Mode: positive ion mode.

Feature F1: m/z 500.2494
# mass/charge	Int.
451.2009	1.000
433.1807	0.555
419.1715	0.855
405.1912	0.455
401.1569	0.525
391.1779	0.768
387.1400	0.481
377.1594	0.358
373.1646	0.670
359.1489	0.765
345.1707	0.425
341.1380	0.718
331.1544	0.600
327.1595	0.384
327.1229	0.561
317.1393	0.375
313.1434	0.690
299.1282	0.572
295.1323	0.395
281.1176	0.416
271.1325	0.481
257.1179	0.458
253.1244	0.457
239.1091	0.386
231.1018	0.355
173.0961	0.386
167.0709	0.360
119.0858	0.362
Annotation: Ion C24H38NO10+, likely [M+NH4]+ of C24H34O10; structure open. RT = 9.4 min

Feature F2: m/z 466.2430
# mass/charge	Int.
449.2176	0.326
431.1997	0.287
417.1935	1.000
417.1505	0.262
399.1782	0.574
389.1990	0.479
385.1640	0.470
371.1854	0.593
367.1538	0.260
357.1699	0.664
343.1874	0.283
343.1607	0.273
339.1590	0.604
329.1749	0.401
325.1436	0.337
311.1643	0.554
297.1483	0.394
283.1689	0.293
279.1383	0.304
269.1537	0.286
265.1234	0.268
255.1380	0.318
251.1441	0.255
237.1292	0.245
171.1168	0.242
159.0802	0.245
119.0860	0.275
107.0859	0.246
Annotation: Ion C24H36NO8+, likely [M+NH4]+ of C24H32O8; structure open. RT = 9.6 min

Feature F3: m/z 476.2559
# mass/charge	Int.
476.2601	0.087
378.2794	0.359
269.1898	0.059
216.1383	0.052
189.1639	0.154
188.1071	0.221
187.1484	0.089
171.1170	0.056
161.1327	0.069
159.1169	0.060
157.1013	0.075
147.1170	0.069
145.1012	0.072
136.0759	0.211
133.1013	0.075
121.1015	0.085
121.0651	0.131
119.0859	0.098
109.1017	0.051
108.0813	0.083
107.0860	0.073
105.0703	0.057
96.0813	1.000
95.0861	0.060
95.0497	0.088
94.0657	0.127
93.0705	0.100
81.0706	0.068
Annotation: Ranked ion formulas (unconfirmed): C26H39NO5P+ (score 0.33, explains 100%). Mass differences fit H3PO4 to 378.2794. Low-mass fragments fit 171.1170 C13H15+, 161.1327 C12H17+, 159.1169 C12H15+, 157.1013 C12H13+, 147.1170 C11H15+, 145.1012 C11H13+, 136.0759 C8H10NO+, 133.1013 C10H13+, 121.1015 C9H13+, 121.0651 C8H9O+, 119.0859 C9H11+, 109.1017 C8H13+, 108.0813 C7H10N+, 107.0860 C8H11+, 105.0703 C8H9+, 96.0813 C6H10N+, 95.0861 C7H11+, 95.0497 C6H7O+, 94.0657 C6H8N+, 93.0705 C7H9+, 81.0706 C6H9+. RT = 9.5 min

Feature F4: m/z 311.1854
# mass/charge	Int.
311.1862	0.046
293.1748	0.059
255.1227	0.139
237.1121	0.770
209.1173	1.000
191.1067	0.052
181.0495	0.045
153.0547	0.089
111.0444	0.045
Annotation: Ion C17H27O5+, likely [M+H]+ of C17H26O5; structure open. Estimated probability 0.83. RT = 9.2 min.
Fragment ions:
- 111.0444: C6H7O2+
- 153.0547: C8H9O3+
- 181.0495: C9H9O4+
- 191.1067: C12H15O2+
- 209.1173: C12H17O3+
- 237.1121: C13H17O4+ (loss of C4H10O)
- 255.1227: C13H19O5+ (loss of C4H8)
- 293.1748: C17H25O4+ (loss of H2O)
- 311.1862: precursor

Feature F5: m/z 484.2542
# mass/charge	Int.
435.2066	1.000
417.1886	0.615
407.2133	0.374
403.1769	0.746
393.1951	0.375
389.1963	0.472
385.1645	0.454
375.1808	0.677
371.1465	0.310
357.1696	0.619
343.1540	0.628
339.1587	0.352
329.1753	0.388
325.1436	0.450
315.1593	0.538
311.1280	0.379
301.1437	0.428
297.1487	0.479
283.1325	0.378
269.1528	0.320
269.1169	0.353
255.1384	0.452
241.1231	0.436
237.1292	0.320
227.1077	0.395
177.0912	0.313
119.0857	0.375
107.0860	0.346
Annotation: Ion formula C24H38NO9+; adduct and structure open. Estimated probability 1.00. RT = 9.6 min.
Fragment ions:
- 107.0860: C8H11+
- 119.0857: C9H11+
- 177.0912: C11H13O2+
- 227.1077: C15H15O2+
- 237.1292: C17H17O+
- 241.1231: C16H17O2+
- 255.1384: C17H19O2+
- 357.1696: C21H25O5+
- 375.1808: C21H27O6+
- 385.1645: C22H25O6+ (loss of C2H13NO3)
- 389.1963: C22H29O6+ (loss of C2H9NO3)
- 393.1951: C24H27NO4+•
- 403.1769: C22H27O7+ (loss of C2H11NO2)

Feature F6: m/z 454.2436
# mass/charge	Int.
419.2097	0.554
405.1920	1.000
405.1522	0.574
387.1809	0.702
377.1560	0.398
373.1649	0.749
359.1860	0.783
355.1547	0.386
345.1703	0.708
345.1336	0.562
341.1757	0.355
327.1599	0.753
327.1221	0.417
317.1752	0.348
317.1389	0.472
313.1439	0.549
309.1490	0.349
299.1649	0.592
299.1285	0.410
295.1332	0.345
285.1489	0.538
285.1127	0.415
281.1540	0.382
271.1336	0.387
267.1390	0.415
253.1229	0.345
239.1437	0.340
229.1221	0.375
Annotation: Ion C23H36NO8+, likely [M+NH4]+ of C23H32O8; structure open. RT = 9.2 min

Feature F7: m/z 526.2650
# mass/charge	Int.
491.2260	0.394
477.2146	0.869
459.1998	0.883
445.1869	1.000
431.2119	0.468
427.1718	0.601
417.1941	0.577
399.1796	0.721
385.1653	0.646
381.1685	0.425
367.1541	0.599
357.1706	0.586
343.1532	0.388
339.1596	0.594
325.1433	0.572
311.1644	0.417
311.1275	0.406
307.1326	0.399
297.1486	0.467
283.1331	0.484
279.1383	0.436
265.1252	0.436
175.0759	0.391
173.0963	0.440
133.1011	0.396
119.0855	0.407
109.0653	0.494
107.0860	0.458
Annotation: Ion formula C26H40NO10+; adduct and structure open. This scan alone may not settle the call. RT = 9.6 min

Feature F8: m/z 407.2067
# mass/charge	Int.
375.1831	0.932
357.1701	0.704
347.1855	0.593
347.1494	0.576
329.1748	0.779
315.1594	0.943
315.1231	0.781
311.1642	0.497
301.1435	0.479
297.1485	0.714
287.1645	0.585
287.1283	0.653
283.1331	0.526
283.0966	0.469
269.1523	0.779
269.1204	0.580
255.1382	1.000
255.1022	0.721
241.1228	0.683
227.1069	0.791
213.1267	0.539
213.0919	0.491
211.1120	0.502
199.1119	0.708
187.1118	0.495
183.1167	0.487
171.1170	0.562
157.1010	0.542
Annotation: Ion C22H31O7+, likely [M+H]+ of C22H30O7; structure open. Estimated probability 0.83. RT = 9.3 min.
Fragment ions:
- 157.1010: C12H13+
- 171.1170: C13H15+
- 183.1167: C14H15+
- 187.1118: C13H15O+
- 199.1119: C14H15O+
- 211.1120: C15H15O+
- 213.0919: C14H13O2+
- 227.1069: C15H15O2+
- 241.1228: C16H17O2+
- 255.1382: C17H19O2+
- 287.1283: C17H19O4+
- 287.1645: C18H23O3+
- 297.1485: C19H21O3+
- 301.1435: C18H21O4+
- 311.1642: C20H23O3+ (loss of C2H8O4)
- 315.1594: C19H23O4+ (loss of C3H8O3)
- 329.1748: C20H25O4+ (loss of C2H6O3)
- 347.1494: C19H23O6+ (loss of C3H8O)
- 347.1855: C20H27O5+ (loss of C2H4O2)
- 357.1701: C21H25O5+ (loss of CH6O2)
- 375.1831: C21H27O6+ (loss of CH4O)

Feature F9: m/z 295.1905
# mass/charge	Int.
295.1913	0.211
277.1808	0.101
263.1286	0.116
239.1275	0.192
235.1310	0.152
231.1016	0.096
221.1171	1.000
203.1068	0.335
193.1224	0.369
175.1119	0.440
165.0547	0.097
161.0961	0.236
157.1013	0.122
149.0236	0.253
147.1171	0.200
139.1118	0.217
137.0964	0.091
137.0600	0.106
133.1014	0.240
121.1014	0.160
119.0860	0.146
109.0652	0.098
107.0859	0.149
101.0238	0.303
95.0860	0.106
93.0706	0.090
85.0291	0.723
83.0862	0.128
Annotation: Ion C17H27O4+, likely [M+H]+ of C17H26O4; structure open. Estimated probability 0.83. RT = 9.6 min.
Fragment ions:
- 83.0862: C6H11+
- 85.0291: C4H5O2+
- 93.0706: C7H9+
- 95.0860: C7H11+
- 101.0238: C4H5O3+
- 107.0859: C8H11+
- 109.0652: C7H9O+
- 119.0860: C9H11+
- 121.1014: C9H13+
- 133.1014: C10H13+
- 137.0600: C8H9O2+
- 137.0964: C9H13O+
- 139.1118: C9H15O+
- 147.1171: C11H15+
- 149.0236: C8H5O3+
- 157.1013: C12H13+
- 161.0961: C11H13O+
- 165.0547: C9H9O3+
- 175.1119: C12H15O+
- 193.1224: C12H17O2+
- 221.1171: C13H17O3+ (loss of C4H10O)
- 277.1808: C17H25O3+ (loss of H2O)
- 295.1913: precursor

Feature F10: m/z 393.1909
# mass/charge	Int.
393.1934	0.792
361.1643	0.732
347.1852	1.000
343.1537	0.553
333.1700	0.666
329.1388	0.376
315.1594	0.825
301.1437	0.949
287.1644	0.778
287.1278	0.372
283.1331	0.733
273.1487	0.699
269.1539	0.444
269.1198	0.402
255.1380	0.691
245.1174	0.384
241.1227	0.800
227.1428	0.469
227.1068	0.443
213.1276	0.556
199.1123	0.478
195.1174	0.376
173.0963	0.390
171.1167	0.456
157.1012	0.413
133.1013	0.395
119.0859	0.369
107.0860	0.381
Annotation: Ion C21H29O7+, likely [M+H]+ of C21H28O7; structure open. Estimated probability 0.86. RT = 9.6 min.
Fragment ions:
- 107.0860: C8H11+
- 119.0859: C9H11+
- 133.1013: C10H13+
- 157.1012: C12H13+
- 171.1167: C13H15+
- 173.0963: C12H13O+
- 195.1174: C15H15+
- 199.1123: C14H15O+
- 213.1276: C15H17O+
- 227.1068: C15H15O2+
- 241.1227: C16H17O2+
- 245.1174: C15H17O3+
- 255.1380: C17H19O2+
- 269.1539: C18H21O2+
- 273.1487: C17H21O3+
- 283.1331: C18H19O3+
- 287.1278: C17H19O4+
- 287.1644: C18H23O3+
- 301.1437: C18H21O4+ (loss of C3H8O3)
- 315.1594: C19H23O4+ (loss of C2H6O3)
- 329.1388: C19H21O5+ (loss of C2H8O2)
- 333.1700: C19H25O5+ (loss of C2H4O2)
- 347.1852: C20H27O5+ (loss of CH2O2)
- 393.1934: precursor

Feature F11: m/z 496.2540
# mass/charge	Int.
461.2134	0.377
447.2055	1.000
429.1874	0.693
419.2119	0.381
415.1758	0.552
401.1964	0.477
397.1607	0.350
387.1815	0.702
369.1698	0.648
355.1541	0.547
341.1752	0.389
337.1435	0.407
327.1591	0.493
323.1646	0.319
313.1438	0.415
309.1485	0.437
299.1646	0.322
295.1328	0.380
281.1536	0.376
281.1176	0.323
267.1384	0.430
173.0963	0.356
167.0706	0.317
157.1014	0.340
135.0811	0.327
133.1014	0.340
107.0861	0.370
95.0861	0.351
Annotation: Ion C25H38NO9+, likely [M+NH4]+ of C25H34O9; structure open. Estimated probability 0.98. RT = 9.6 min.
Fragment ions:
- 95.0861: C7H11+
- 107.0861: C8H11+
- 133.1014: C10H13+
- 135.0811: C9H11O+
- 157.1014: C12H13+
- 167.0706: C9H11O3+
- 173.0963: C12H13O+
- 267.1384: C18H19O2+
- 299.1646: C19H23O3+
- 369.1698: C22H25O5+
- 387.1815: C22H27O6+
- 401.1964: C23H29O6+ (loss of C2H9NO3)
- 415.1758: C23H27O7+ (loss of C2H11NO2)

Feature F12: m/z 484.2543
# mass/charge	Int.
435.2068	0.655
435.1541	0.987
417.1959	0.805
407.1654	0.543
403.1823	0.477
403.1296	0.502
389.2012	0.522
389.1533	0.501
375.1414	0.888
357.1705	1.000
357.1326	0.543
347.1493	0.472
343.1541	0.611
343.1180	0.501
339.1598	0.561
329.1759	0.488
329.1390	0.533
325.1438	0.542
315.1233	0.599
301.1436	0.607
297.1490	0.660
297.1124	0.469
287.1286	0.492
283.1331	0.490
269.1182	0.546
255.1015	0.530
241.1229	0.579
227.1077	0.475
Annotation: Best ion formula, uncertain: C24H38NO9+. This ion alone may not settle the call. Some main peaks are unassigned, so the spectrum may be mixed. RT = 9.1 min

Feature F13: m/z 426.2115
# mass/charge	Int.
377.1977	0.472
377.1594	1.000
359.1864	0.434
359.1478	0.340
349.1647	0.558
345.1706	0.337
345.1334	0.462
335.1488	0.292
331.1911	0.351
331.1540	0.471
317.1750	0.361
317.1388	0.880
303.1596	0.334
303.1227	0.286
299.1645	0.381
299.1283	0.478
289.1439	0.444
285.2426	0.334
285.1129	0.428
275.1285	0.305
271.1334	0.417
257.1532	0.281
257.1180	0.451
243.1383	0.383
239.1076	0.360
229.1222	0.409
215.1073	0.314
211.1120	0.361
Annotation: Ion C21H32NO8+, likely [M+NH4]+ of C21H28O8; structure open. Estimated probability 0.98. RT = 9.5 min.
Fragment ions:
- 211.1120: C15H15O+
- 215.1073: C14H15O2+
- 243.1383: C16H19O2+
- 275.1285: C16H19O4+
- 289.1439: C17H21O4+
- 299.1283: C18H19O4+
- 299.1645: C19H23O3+
- 303.1596: C18H23O4+
- 317.1388: C18H21O5+
- 317.1750: C19H25O4+
- 331.1540: C19H23O5+ (loss of C2H9NO3)
- 331.1911: C20H27O4+ (loss of CH5NO4)
- 335.1488: C18H23O6+ (loss of C3H9NO2)
- 345.1334: C19H21O6+ (loss of C2H11NO2)
- 345.1706: C20H25O5+ (loss of CH7NO3)
- 349.1647: C19H25O6+ (loss of C2H7NO2)

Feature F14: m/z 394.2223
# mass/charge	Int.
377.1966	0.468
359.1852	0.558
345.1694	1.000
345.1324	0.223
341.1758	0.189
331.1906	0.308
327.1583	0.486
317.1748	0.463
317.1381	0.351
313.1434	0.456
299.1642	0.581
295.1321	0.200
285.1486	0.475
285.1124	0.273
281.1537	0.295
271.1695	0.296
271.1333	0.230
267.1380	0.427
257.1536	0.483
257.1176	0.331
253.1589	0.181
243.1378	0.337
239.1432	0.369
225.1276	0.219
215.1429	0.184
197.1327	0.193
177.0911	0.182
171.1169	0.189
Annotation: Ion C21H32NO6+, likely [M+NH4]+ of C21H28O6; structure open. Estimated probability 0.99. RT = 9.4 min.
Fragment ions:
- 171.1169: C13H15+
- 177.0911: C11H13O2+
- 197.1327: C15H17+
- 215.1429: C15H19O+
- 253.1589: C18H21O+
- 257.1536: C17H21O2+
- 267.1380: C18H19O2+
- 271.1695: C18H23O2+
- 281.1537: C19H21O2+
- 285.1486: C18H21O3+
- 299.1642: C19H23O3+ (loss of C2H9NO3)
- 313.1434: C19H21O4+ (loss of C2H11NO2)
- 317.1748: C19H25O4+ (loss of C2H7NO2)
- 331.1906: C20H27O4+ (loss of CH5NO2)
- 341.1758: C21H25O4+ (loss of 2 H2O + NH3)
- 359.1852: C21H27O5+ (loss of H2O + NH3)
- 377.1966: C21H29O6+ (loss of NH3)

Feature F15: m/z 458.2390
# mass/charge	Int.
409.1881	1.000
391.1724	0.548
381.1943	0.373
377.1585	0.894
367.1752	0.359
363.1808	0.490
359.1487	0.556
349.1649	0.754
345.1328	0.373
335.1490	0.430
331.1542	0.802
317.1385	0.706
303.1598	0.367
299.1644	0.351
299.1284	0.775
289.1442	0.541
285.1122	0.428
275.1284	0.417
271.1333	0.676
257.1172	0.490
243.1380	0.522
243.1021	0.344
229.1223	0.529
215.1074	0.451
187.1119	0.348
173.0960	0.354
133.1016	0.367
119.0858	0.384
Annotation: Ion C22H36NO9+, likely [M+NH4]+ of C22H32O9; structure open. Estimated probability 0.89. RT = 9.6 min.
Fragment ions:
- 119.0858: C9H11+
- 133.1016: C10H13+
- 173.0960: C12H13O+
- 187.1119: C13H15O+
- 215.1074: C14H15O2+
- 229.1223: C15H17O2+
- 243.1021: C15H15O3+
- 243.1380: C16H19O2+
- 299.1644: C19H23O3+
- 331.1542: C19H23O5+
- 349.1649: C19H25O6+
- 363.1808: C20H27O6+ (loss of C2H9NO3)
- 367.1752: C19H27O7+ (loss of C3H9NO2)
- 409.1881: C21H29O8+ (loss of CH7NO)

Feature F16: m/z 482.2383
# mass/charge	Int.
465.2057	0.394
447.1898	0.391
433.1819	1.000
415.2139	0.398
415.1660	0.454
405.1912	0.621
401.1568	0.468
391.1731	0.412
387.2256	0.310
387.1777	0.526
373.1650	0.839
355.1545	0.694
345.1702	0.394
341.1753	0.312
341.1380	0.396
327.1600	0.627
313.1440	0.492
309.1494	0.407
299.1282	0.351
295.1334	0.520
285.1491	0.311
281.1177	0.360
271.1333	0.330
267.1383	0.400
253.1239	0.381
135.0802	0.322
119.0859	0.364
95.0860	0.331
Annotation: Ion formula C24H36NO9+; adduct and structure open. RT = 9.4 min

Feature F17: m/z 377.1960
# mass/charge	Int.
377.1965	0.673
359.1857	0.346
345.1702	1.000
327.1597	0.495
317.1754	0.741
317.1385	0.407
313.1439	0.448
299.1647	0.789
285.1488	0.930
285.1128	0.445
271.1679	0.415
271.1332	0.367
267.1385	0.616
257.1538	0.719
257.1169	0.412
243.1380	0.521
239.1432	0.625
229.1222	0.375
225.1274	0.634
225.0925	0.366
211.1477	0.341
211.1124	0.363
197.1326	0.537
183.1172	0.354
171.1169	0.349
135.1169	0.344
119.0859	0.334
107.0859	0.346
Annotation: Ion C21H29O6+, likely [M+H]+ of C21H28O6; structure open. Estimated probability 0.89. RT = 9.6 min.
Fragment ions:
- 107.0859: C8H11+
- 119.0859: C9H11+
- 135.1169: C10H15+
- 171.1169: C13H15+
- 183.1172: C14H15+
- 197.1326: C15H17+
- 211.1124: C15H15O+
- 225.1274: C16H17O+
- 239.1432: C17H19O+
- 243.1380: C16H19O2+
- 257.1538: C17H21O2+
- 267.1385: C18H19O2+
- 271.1332: C17H19O3+
- 285.1488: C18H21O3+ (loss of C3H8O3)
- 299.1647: C19H23O3+ (loss of C2H6O3)
- 313.1439: C19H21O4+ (loss of C2H8O2)
- 317.1385: C18H21O5+ (loss of C3H8O)
- 317.1754: C19H25O4+ (loss of C2H4O2)
- 327.1597: C20H23O4+ (loss of CH6O2)
- 345.1702: C20H25O5+ (loss of CH4O)
- 359.1857: C21H27O5+ (loss of H2O)
- 377.1965: precursor

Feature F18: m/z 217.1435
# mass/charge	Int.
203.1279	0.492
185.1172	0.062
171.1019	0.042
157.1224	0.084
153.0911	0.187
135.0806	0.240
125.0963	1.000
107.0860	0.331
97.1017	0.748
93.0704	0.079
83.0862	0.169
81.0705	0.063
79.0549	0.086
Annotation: [M+H]+ of C11H20O4, probably Dimethyl azelate, COC(=O)CCCCCCCC(=O)OC. Class: Fatty Acyls. Estimated probability 0.71. RT = 9.2 min.
Possible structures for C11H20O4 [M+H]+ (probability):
- Dimethyl azelate, COC(=O)CCCCCCCC(=O)OC: 71%
- 10-Methoxy-10-oxodecanoic acid, COC(=O)CCCCCCCCC(=O)O: 4%
- none of these: 25%
Fragment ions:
- 79.0549: C6H7+
- 81.0705: C6H9+
- 83.0862: C6H11+
- 93.0704: C7H9+
- 97.1017: C7H13+
- 107.0860: C8H11+
- 125.0963: C8H13O+ (loss of C3H8O3)
- 135.0806: C9H11O+ (loss of C2H10O3)
- 153.0911: C9H13O2+ (loss of C2H8O2)
- 157.1224: C9H17O2+ from *CCCCCCCC(=O)OC
- 171.1019: C9H15O3+ (loss of C2H6O)
- 185.1172: C10H17O3+ (loss of CH4O)
- 203.1279: C10H19O4+ (loss of CH2)

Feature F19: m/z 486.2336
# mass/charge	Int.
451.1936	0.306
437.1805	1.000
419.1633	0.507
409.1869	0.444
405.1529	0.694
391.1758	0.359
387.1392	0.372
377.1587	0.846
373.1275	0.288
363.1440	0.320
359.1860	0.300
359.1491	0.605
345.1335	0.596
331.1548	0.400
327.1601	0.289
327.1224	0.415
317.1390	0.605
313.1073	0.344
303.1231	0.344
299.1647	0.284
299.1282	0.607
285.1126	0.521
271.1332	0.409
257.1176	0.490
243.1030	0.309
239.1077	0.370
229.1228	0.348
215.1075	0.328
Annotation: Ion C23H36NO10+, likely [M+NH4]+ of C23H32O10; structure open. RT = 9.2 min

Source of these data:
Source given for the study: environmental samples
Acquired on: Q Exactive
Preparation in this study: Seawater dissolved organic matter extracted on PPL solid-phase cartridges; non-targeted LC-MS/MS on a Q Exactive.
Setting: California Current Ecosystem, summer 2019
Extract: PPL solid-phase extraction
Material: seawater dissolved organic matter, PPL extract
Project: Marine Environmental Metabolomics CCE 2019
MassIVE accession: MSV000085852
